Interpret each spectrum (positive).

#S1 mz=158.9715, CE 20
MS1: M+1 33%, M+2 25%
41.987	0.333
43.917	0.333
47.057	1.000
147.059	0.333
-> Likely inorganic or metal-containing ion. This scan alone may not settle the call. (p = 0.78). RT = 1738 s

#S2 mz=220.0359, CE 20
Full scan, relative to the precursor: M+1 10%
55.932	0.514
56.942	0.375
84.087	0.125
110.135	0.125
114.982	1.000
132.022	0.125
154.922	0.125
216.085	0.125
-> Likely inorganic or metal-containing ion. (p = 0.65). RT = 1739 s

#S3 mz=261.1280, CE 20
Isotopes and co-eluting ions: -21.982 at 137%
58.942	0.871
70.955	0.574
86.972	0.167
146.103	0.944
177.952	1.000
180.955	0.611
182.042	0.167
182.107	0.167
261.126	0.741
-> Ion formula C10H22NaO6+; adduct and structure open. This ion alone may not settle the call. Some main peaks are unassigned, so the spectrum may be mixed. RT = 1738 s

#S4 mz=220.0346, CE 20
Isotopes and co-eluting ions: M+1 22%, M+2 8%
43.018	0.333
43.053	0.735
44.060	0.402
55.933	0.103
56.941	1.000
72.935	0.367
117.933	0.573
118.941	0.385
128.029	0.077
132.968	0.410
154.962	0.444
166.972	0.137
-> Likely inorganic or metal-containing ion. (p = 0.65). RT = 1737 s

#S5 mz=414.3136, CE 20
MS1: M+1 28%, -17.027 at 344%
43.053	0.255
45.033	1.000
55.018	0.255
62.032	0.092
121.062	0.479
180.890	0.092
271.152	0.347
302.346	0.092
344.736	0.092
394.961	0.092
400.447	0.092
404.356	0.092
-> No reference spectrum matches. Formula: undetermined. By mass alone: 55.018 C3H3O+, 45.033 C2H5O+, 43.053 C3H7+. RT = 1737 s

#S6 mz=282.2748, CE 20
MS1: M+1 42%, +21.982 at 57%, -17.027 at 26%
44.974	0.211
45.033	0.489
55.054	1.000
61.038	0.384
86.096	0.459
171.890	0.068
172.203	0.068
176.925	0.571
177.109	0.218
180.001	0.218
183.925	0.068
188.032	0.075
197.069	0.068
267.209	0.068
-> Tentative composition C18H36NO+. This scan alone may not settle the call. (p = 0.70). RT = 1739 s.
Annotated peaks: 86.096 C5H12N+; 55.054 C4H7+; 45.033 C2H5O+

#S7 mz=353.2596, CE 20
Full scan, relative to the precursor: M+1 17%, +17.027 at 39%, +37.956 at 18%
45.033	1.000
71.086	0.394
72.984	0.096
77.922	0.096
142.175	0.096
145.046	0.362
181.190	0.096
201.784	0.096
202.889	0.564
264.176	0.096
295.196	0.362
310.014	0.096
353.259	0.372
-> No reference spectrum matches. Formula: undetermined. By mass alone: 71.086 C5H11+, 45.033 C2H5O+. RT = 1739 s

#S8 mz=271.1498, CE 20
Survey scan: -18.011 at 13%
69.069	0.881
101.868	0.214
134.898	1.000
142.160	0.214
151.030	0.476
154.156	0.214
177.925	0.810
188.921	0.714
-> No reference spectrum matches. Formula: undetermined. By mass alone: 142.160 C9H20N+, 69.069 C5H9+. RT = 1739 s

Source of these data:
Organism: Homo sapiens
Acquired on: Bruker TIMS tof MS
Preparation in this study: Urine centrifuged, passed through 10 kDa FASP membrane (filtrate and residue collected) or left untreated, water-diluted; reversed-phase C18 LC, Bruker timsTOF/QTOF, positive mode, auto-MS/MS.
Run details: material: urine; extract: FASP filtrate; factor: Metabolite peak Area; chromatography: Reversed phase; Bruker Intensity Solo 1.8 C18-2 (2.1 × 100 mm 1.8 μm 90 Å); sample source: Urine
Data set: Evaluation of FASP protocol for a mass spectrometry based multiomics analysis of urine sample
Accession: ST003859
